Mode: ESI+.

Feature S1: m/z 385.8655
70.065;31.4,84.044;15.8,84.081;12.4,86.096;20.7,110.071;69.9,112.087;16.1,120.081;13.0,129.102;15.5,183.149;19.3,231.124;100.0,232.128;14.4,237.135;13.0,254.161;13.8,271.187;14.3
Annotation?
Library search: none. No confident formula. By mass alone: 120.081 C8H10N+, 112.087 C5H10N3+, 110.071 C5H8N3+, 86.096 C5H12N+, 84.081 C5H10N+, 84.044 C4H6NO+, 70.065 C4H8N+. Commonly read as 110.071 (histidine immonium), 86.096 (leucine or isoleucine immonium), 84.044 (glutamate or glutamine fragment), though other structures fit. Observed at 266 s.

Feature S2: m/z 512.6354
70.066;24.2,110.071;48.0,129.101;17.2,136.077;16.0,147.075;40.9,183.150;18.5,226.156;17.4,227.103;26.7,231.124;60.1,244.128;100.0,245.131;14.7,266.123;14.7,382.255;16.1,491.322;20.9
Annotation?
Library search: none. No confident formula. By mass alone: 110.071 C5H8N3+, 70.066 C4H8N+. Commonly read as 110.071 (histidine immonium), 70.066 (proline immonium), though other structures fit. Observed at 284 s.

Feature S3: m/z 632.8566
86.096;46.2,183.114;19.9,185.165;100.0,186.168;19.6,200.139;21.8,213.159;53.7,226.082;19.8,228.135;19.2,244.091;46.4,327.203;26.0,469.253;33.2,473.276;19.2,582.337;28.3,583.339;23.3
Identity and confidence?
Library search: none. No confident formula. By mass alone: 86.096 C5H12N+. Commonly read as 86.096 (leucine or isoleucine immonium), though other structures fit. Observed at 294 s.

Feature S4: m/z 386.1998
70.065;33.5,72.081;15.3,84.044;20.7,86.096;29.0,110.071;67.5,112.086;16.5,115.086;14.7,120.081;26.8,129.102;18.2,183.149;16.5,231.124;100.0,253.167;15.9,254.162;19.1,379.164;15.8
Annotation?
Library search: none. No confident formula. By mass alone: 129.102 C6H13N2O+, 115.086 C5H11N2O+, 112.086 C5H10N3+, 110.071 C5H8N3+, 86.096 C5H12N+, 84.044 C4H6NO+, 72.081 C4H10N+, 70.065 C4H8N+. Commonly read as 110.071 (histidine immonium), 86.096 (leucine or isoleucine immonium), 84.044 (glutamate or glutamine fragment), though other structures fit. Observed at 265 s.

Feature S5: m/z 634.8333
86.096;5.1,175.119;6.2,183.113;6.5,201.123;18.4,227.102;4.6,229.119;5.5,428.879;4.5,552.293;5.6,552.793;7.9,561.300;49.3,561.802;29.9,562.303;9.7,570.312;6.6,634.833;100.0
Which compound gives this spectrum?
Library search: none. No confident formula. By mass alone: 86.096 C5H12N+. Observed at 270 s.

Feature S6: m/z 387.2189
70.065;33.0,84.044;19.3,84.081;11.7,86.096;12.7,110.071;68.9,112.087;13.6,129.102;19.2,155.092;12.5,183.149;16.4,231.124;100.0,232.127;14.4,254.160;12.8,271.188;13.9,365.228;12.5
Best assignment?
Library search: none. No confident formula. By mass alone: 155.092 C6H11N4O+, 129.102 C6H13N2O+, 112.087 C5H10N3+, 110.071 C5H8N3+, 86.096 C5H12N+, 84.081 C5H10N+, 84.044 C4H6NO+, 70.065 C4H8N+. Commonly read as 110.071 (histidine immonium), 84.044 (glutamate or glutamine fragment), 70.065 (proline immonium), though other structures fit. Observed at 251 s.

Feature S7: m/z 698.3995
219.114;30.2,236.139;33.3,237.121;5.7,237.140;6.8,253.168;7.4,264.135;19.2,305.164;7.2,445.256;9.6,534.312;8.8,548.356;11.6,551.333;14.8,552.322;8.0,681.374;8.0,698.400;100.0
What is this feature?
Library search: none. Candidate ion formulas, none certain: C36H57N3NaO9+ 0.77. If right, neutral C36H57N3O9, [M+Na]+. Under C36H57N3NaO9+: fragments: 681.374 C36H54N2NaO9+, 552.322 C26H47N3NaO8+, 534.312 C26H45N3NaO7+, 445.256 C24H38NaO6+, 305.164 C20H21N2O+, 264.135 C16H19NNaO+, 253.168 C17H21N2+, 237.121 C10H18N2NaO3+, 236.139 C12H18N3O2+. Precursor loses NH3 to 681.374. Observed at 308 s.

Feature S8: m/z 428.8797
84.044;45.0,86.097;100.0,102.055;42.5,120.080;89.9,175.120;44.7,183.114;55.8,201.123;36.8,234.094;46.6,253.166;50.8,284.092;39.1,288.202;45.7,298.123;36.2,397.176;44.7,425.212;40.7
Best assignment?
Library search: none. No confident formula. By mass alone: 120.080 C8H10N+, 102.055 C4H8NO2+, 86.097 C5H12N+, 84.044 C4H6NO+. Commonly read as 120.080 (phenylalanine immonium), 86.097 (leucine or isoleucine immonium), 84.044 (glutamate or glutamine fragment), though other structures fit. Observed at 269 s.

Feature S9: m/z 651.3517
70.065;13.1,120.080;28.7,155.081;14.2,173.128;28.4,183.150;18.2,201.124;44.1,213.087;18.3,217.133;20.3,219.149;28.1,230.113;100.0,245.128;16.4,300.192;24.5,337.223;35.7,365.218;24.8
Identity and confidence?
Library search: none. No confident formula. By mass alone: 173.128 C8H17N2O2+, 155.081 C7H11N2O2+, 120.080 C8H10N+, 70.065 C4H8N+. Commonly read as 120.080 (phenylalanine immonium), though other structures fit. Observed at 280 s.

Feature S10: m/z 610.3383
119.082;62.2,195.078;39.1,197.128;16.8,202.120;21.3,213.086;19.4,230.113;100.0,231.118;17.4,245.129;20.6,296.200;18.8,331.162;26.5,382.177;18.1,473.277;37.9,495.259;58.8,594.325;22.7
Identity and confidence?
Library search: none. No confident formula. Observed at 297 s.

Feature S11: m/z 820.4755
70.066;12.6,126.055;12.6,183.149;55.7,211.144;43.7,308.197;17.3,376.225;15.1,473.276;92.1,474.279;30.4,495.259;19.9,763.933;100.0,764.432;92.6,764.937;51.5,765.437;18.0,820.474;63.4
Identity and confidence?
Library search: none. No confident formula. By mass alone: 126.055 C6H8NO2+. Observed at 315 s.

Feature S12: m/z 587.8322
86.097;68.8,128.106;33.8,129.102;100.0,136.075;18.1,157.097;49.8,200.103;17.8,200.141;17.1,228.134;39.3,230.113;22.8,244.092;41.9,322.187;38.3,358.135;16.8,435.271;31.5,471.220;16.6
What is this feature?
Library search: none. No confident formula. By mass alone: 157.097 C7H13N2O2+, 129.102 C6H13N2O+, 128.106 C7H14NO+, 86.097 C5H12N+. Commonly read as 86.097 (leucine or isoleucine immonium), though other structures fit. Observed at 274 s.

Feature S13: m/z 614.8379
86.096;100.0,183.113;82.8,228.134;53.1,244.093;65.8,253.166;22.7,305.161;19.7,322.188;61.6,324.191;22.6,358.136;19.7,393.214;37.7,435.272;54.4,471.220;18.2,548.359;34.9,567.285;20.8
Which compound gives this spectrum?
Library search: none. No confident formula. By mass alone: 86.096 C5H12N+. Commonly read as 86.096 (leucine or isoleucine immonium), though other structures fit. Observed at 293 s.

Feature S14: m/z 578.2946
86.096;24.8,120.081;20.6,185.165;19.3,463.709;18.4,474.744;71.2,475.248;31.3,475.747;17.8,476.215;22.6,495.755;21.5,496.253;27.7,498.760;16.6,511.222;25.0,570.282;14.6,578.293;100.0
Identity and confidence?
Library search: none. No confident formula. By mass alone: 120.081 C8H10N+, 86.096 C5H12N+. Commonly read as 120.081 (phenylalanine immonium), 86.096 (leucine or isoleucine immonium), though other structures fit. Observed at 267 s.

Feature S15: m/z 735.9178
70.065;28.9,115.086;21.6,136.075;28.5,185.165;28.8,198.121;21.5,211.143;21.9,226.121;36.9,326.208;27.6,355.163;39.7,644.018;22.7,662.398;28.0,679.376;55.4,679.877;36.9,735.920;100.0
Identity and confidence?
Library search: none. No confident formula. By mass alone: 70.065 C4H8N+. Commonly read as 70.065 (proline immonium), though other structures fit. Observed at 307 s.

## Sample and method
Source given for the study: food metagenome
Acquired on: maXis
Extract: ethanol
Material: food and beverage
Method: C18 RP-UHPLC, Bruker maXis Impact Q-TOF, positive mode LC-MS/MS
Data set: Global Foodomics dataset 3500
